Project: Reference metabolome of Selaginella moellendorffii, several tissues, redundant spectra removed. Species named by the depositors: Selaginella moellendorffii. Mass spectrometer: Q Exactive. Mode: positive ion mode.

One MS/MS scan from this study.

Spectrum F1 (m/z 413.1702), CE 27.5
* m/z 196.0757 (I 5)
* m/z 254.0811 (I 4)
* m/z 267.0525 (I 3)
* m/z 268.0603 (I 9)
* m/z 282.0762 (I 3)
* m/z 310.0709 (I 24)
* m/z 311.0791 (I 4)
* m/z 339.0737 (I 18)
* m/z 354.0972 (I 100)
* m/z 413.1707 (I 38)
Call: Mass differences fit C3H9N to 354.0972. Tentative formulas, best first: C22H25N2O6+ (90% of fragment height).
